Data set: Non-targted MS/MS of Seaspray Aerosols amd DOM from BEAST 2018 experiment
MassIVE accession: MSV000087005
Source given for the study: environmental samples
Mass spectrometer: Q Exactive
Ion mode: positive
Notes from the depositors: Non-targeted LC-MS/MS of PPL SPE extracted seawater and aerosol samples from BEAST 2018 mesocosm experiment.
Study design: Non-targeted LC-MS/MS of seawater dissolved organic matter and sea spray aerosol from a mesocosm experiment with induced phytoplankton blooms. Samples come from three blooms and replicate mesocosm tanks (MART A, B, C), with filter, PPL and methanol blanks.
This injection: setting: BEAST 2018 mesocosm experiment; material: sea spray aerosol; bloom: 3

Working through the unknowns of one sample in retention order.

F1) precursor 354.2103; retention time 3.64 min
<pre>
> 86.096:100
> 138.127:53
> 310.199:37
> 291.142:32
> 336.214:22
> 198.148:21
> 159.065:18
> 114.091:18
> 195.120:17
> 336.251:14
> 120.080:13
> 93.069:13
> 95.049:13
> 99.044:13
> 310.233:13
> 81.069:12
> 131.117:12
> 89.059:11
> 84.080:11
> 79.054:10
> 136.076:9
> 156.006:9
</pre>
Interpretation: Fragments with one fitting formula: 138.127 C9H16N+, 131.117 C6H15N2O+, 120.080 C8H10N+, 114.091 C6H12NO+, 99.044 C5H7O2+, 95.049 C6H7O+, 93.069 C7H9+, 89.059 C4H9O2+, 86.096 C5H12N+, 84.080 C5H10N+, 81.069 C6H9+, 79.054 C6H7+. Often a marker: 86.096 (leucine or isoleucine immonium); isomers are possible. No formula scored well. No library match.

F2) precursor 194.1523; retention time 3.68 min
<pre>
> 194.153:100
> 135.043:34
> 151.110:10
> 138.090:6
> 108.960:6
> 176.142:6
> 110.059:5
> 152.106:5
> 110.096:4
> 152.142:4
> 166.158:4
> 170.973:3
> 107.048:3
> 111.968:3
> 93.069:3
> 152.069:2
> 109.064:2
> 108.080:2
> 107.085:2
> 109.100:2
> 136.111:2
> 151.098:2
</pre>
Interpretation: Best ion formula, uncertain: C12H20NO+. This spectrum alone may not be enough to confirm it.
Peaks:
- 93.069 C7H9+ (C5H11NO lost)
- 107.048 C7H7O+ (C5H13N lost)
- 107.085 C8H11+ (C4H9NO lost)
- 108.080 C7H10N+ (C5H10O lost)
- 109.064 C7H9O+ (C5H11N lost)
- 109.100 C8H13+ (C4H7NO lost)
- 110.059 C6H8NO+ (C6H12 lost)
- 110.096 C7H12N+ (C5H8O lost)
- 136.111 C9H14N+ (C3H6O lost)
- 138.090 C8H12NO+ (C4H8 lost)
- 151.110 C10H15O+ (C2H5N lost)
- 152.106 C9H14NO+ (C3H6 lost)
- 152.142 C10H18N+ (C2H2O lost)
- 166.158 C11H20N+ (CO lost)
- 176.142 C12H18N+ (H2O lost)
- 194.153 precursor

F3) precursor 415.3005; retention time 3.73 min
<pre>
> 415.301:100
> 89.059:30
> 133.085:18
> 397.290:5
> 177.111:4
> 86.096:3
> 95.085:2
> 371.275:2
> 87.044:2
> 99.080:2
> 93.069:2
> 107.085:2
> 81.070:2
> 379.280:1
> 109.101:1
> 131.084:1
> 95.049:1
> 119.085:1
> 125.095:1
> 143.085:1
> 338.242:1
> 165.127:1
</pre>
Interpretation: Losses from the precursor: H2O to 397.290. Fragments with one fitting formula: 133.085 C6H13O3+, 107.085 C8H11+, 99.080 C6H11O+, 95.085 C7H11+, 93.069 C7H9+, 89.059 C4H9O2+, 87.044 C4H7O2+, 86.096 C5H12N+, 81.070 C6H9+. Often a marker: 133.085 (polyethylene glycol unit), 89.059 (polyethylene glycol unit); isomers are possible. No formula scored well. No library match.

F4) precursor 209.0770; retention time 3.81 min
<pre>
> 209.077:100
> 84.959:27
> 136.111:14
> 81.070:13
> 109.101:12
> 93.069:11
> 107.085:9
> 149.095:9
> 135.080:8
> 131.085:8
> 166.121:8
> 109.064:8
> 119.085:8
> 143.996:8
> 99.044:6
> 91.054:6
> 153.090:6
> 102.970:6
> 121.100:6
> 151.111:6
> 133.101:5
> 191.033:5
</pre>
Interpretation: Fragments with one fitting formula: 153.090 C9H13O2+, 109.101 C8H13+, 109.064 C7H9O+, 107.085 C8H11+, 99.044 C5H7O2+, 93.069 C7H9+, 81.070 C6H9+. No formula scored well. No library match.

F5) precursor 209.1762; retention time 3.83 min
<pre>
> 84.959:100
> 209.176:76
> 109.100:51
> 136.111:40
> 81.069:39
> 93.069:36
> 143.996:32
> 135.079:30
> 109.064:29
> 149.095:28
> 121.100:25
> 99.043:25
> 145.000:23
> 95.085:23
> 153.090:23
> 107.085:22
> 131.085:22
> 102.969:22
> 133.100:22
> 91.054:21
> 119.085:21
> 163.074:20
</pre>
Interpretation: Fragments with one fitting formula: 136.111 C9H14N+. No formula scored well. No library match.

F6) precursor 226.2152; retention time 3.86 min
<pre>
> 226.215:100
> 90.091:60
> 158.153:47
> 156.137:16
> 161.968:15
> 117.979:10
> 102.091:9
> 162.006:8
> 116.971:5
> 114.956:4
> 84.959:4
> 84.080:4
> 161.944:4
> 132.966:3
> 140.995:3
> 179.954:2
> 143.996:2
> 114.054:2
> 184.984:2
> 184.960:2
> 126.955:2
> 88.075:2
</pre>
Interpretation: Ion formula C14H28NO+; adduct and structure open. This scan alone may not settle the call.
Peaks:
- 84.080 C5H10N+ (C9H18O lost)
- 90.091 C4H12NO+ (C10H16 lost)
- 102.091 C5H12NO+ (C9H16 lost)
- 156.137 C9H18NO+ (C5H10 lost)
- 158.153 C9H20NO+ (C5H8 lost)
- 226.215 precursor

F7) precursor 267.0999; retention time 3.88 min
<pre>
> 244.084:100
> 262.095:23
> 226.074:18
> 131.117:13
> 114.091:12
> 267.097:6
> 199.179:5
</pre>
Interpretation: Fragments with one fitting formula: 131.117 C6H15N2O+, 114.091 C6H12NO+. No formula scored well. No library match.

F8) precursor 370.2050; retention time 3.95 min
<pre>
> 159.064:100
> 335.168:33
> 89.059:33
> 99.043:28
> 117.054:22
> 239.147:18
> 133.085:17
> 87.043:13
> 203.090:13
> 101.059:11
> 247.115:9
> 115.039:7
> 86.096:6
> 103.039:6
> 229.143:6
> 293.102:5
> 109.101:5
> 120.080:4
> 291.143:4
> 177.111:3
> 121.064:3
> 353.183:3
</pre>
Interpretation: Losses from the precursor: H2O + NH3 to 335.168. Formula candidates: C15H32NO9+, score 0.82. Assuming C15H32NO9+: fragment formulas: 335.168 C15H27O8+, 239.147 C10H23O6+, 203.090 C9H15O5+, 159.064 C7H11O4+, 133.085 C6H13O3+, 117.054 C5H9O3+, 115.039 C5H7O3+, 109.101 C8H13+, 103.039 C4H7O3+, 101.059 C5H9O2+, 99.043 C5H7O2+, 89.059 C4H9O2+, 87.043 C4H7O2+. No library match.

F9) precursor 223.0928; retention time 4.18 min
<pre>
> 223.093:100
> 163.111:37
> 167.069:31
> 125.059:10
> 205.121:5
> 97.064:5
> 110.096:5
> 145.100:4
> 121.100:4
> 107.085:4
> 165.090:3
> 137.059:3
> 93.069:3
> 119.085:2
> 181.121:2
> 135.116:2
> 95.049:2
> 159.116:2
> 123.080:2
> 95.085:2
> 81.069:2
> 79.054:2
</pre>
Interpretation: Likely formula C10H16O4 ([M+Na]+, ion C10H16NaO4+).

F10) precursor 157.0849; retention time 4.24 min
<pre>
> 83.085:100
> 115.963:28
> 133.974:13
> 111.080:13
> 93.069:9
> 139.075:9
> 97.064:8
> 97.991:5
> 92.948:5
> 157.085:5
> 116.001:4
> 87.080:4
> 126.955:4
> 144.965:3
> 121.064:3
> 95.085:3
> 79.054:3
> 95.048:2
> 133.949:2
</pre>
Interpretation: Likely formula C8H12O3 ([M+H]+, ion C8H13O3+).
Possible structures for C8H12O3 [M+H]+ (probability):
- 3,3,5-trimethyloxane-2,6-dione, CC1CC(C)(C)C(=O)OC1=O 0.18
- 3-methyl-3-propyloxolane-2,5-dione, CCCC1(C)CC(=O)OC1=O 0.06
- 3-methyl-4-propan-2-yloxolane-2,5-dione, CC(C)C1C(=O)OC(=O)C1C 0.06
- 3,3,4-trimethyloxane-2,6-dione, CC1CC(=O)OC(=O)C1(C)C 0.04
- not listed 0.66
Peaks:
- 83.085 C6H11+ (C2H2O3 lost)
- 87.080 C5H11O+ (C3H2O2 lost)
- 93.069 C7H9+ (CH2O2 + H2O lost)
- 97.064 C6H9O+ (C2H4O2 lost)
- 111.080 C7H11O+ (CH2O2 lost)
- 139.075 C8H11O2+ (H2O lost)
- 157.085 precursor

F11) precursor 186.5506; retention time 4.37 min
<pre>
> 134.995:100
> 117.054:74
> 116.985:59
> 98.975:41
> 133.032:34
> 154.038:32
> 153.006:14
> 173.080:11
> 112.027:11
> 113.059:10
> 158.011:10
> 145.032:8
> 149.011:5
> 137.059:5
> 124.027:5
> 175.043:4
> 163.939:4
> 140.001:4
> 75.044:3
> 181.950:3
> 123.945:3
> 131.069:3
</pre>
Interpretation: No formula scored well. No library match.

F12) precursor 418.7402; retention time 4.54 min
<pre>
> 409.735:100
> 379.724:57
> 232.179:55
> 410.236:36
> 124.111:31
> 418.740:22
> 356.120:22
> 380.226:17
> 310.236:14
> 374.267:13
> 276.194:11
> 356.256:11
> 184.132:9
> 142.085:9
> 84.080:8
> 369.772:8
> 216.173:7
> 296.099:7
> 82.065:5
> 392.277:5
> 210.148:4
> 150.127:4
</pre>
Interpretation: Fragments with one fitting formula: 142.085 C7H12NO2+, 124.111 C8H14N+, 84.080 C5H10N+, 82.065 C5H8N+. No formula scored well. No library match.

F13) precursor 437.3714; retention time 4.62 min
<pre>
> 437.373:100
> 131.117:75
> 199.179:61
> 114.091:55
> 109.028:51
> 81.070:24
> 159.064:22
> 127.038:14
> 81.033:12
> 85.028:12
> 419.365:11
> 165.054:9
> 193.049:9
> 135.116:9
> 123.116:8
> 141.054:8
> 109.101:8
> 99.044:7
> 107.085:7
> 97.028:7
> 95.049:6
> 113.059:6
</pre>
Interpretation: Best ion formula, uncertain: C26H49N2O3+.
Peaks:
- 81.033 C5H5O+
- 81.070 C6H9+
- 85.028 C4H5O2+
- 95.049 C6H7O+
- 97.028 C5H5O2+
- 99.044 C5H7O2+
- 107.085 C8H11+
- 109.028 C6H5O2+
- 109.101 C8H13+
- 113.059 C6H9O2+
- 114.091 C6H12NO+
- 123.116 C9H15+
- 127.038 C6H7O3+
- 131.117 C6H15N2O+
- 135.116 C10H15+
- 141.054 C7H9O3+
- 165.054 C9H9O3+
- 199.179 C11H23N2O+
- 437.373 precursor

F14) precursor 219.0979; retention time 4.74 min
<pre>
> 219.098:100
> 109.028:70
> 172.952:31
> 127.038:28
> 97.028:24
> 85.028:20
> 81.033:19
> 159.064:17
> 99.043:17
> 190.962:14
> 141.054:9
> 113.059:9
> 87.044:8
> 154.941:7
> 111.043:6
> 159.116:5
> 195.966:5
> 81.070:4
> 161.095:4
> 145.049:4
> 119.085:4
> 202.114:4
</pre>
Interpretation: Likely Loliolide, CC1(C)CC(O)CC2(C)OC(=O)C=C12 (C11H16O3, [M+Na]+). This ion alone may not settle the call.
Peaks:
- 81.033 C5H5O+ (C6H11NaO2 lost)
- 81.070 C6H9+ (C5H7NaO3 lost)
- 85.028 C4H5O2+ (C7H11NaO lost)
- 87.044 C4H7O2+ (C7H9NaO lost)
- 97.028 C5H5O2+ (C6H11NaO lost)
- 99.043 C5H7O2+ (C6H9NaO lost)
- 109.028 C6H5O2+ (C5H11NaO lost)
- 111.043 C6H7O2+ (C5H9NaO lost)
- 113.059 C6H9O2+ (C5H7NaO lost)
- 119.085 C9H11+ (C2H5NaO3 lost)
- 127.038 C6H7O3+ (C5H9Na lost)
- 141.054 C7H9O3+ (C4H7Na lost)
- 161.095 C11H13O+ (H3NaO2 lost)
- 219.098 precursor

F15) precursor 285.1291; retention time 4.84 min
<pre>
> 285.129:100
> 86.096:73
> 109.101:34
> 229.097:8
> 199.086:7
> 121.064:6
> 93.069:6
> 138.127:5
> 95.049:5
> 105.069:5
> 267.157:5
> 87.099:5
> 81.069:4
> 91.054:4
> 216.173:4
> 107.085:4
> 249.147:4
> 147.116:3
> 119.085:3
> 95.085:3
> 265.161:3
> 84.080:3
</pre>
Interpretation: Fragments with one fitting formula: 121.064 C8H9O+, 109.101 C8H13+, 107.085 C8H11+, 105.069 C8H9+, 95.049 C6H7O+, 93.069 C7H9+, 91.054 C7H7+, 81.069 C6H9+. No formula scored well. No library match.

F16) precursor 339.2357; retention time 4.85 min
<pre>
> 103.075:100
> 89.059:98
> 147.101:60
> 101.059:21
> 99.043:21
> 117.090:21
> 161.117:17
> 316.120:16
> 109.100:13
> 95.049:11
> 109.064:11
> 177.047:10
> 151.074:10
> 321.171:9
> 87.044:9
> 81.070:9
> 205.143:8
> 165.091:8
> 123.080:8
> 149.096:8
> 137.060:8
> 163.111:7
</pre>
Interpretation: Likely formula C16H34O7 ([M+H]+, ion C16H35O7+).
Peaks:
- 81.070 C6H9+
- 87.044 C4H7O2+
- 89.059 C4H9O2+
- 95.049 C6H7O+
- 99.043 C5H7O2+
- 101.059 C5H9O2+
- 103.075 C5H11O2+
- 109.064 C7H9O+
- 109.100 C8H13+
- 117.090 C6H13O2+
- 123.080 C8H11O+
- 137.060 C8H9O2+
- 147.101 C7H15O3+ (C9H20O4 lost)
- 149.096 C10H13O+ (C6H22O6 lost)
- 151.074 C9H11O2+ (C7H24O5 lost)
- 161.117 C8H17O3+ (C8H18O4 lost)
- 163.111 C11H15O+ (C5H20O6 lost)
- 165.091 C10H13O2+ (C6H22O5 lost)
- 205.143 C10H21O4+ (C6H14O3 lost)

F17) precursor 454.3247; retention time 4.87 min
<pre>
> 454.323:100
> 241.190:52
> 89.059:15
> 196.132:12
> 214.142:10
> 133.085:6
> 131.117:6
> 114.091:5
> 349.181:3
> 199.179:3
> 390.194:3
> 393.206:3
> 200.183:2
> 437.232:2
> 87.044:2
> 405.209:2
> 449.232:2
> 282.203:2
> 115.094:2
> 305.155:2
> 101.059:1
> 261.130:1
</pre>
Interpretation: Formula candidates: C24H44N3O5+, score 0.55. The first would be C24H43N3O5 as [M+H]+. Assuming C24H44N3O5+: assigned ions: 241.190 C13H25N2O2+, 214.142 C11H20NO3+, 199.179 C11H23N2O+, 196.132 C11H18NO2+, 131.117 C6H15N2O+, 114.091 C6H12NO+. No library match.

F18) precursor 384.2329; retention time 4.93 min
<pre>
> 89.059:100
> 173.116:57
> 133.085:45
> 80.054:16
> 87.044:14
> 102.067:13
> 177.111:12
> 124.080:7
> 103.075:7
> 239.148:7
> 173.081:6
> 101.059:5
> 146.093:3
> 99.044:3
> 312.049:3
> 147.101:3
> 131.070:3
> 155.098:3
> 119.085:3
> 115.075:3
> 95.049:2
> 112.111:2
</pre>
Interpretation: Fragments with one fitting formula: 173.116 C9H17O3+, 133.085 C6H13O3+, 103.075 C5H11O2+, 89.059 C4H9O2+, 87.044 C4H7O2+. Often a marker: 133.085 (polyethylene glycol unit), 89.059 (polyethylene glycol unit); isomers are possible. Formula candidates: C18H35NNaO6+, score 0.10. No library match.

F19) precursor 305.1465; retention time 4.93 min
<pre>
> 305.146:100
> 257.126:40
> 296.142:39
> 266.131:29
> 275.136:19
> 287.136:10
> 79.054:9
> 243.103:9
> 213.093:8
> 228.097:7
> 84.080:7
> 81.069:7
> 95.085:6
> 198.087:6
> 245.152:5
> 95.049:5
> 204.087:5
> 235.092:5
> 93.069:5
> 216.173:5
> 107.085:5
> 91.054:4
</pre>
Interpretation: Losses from the precursor: H2O to 287.136, CH2O to 275.136. Fragments with one fitting formula: 107.085 C8H11+, 95.085 C7H11+, 95.049 C6H7O+, 93.069 C7H9+, 91.054 C7H7+, 84.080 C5H10N+, 81.069 C6H9+, 79.054 C6H7+. Often a marker: 84.080 (lysine or pipecolate immonium); isomers are possible. No formula scored well. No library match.

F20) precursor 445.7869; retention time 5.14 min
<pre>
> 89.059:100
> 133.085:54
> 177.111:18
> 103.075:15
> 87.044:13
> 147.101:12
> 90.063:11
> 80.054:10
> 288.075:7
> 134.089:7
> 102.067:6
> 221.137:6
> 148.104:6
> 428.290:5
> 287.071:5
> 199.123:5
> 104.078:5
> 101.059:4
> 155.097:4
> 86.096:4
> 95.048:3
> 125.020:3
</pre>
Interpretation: Fragments with one fitting formula: 147.101 C7H15O3+, 133.085 C6H13O3+, 103.075 C5H11O2+, 89.059 C4H9O2+, 87.044 C4H7O2+. Often a marker: 133.085 (polyethylene glycol unit), 89.059 (polyethylene glycol unit); isomers are possible. No formula scored well. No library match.

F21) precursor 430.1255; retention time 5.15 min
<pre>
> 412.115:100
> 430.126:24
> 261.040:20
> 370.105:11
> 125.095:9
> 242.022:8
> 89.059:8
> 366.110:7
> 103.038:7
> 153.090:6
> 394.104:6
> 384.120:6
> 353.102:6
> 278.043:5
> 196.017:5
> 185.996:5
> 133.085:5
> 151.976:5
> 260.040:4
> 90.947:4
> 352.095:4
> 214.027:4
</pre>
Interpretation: Losses from the precursor: H2O to 412.115, C2H4O2 to 370.105. Formula candidates: C17H24N3O8S+, score 0.74. The first would be C17H23N3O8S as [M+H]+. Assuming C17H24N3O8S+: fragment formulas: 412.115 C17H22N3O7S+, 394.104 C17H20N3O6S+, 384.120 C16H22N3O6S+, 370.105 C15H20N3O6S+, 366.110 C16H20N3O5S+, 261.040 C10H13O6S+, 242.022 C8H8N3O4S+, 196.017 C7H6N3O2S+, 185.996 C5H4N3O3S+, 153.090 C9H13O2+, 133.085 C6H13O3+, 125.095 C8H13O+, 103.038 C4H7O3+, 89.059 C4H9O2+. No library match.

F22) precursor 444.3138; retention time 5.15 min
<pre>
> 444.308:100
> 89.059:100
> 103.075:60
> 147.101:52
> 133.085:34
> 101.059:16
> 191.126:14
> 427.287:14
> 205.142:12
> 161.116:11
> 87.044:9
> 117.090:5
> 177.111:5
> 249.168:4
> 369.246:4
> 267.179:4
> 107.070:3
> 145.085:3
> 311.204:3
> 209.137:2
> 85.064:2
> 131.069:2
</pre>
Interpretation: Losses from the precursor: NH3 to 427.287. Fragments with one fitting formula: 161.116 C8H17O3+, 147.101 C7H15O3+, 133.085 C6H13O3+, 117.090 C6H13O2+, 103.075 C5H11O2+, 101.059 C5H9O2+, 89.059 C4H9O2+, 87.044 C4H7O2+. Often a marker: 133.085 (polyethylene glycol unit), 89.059 (polyethylene glycol unit); isomers are possible. No formula scored well. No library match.
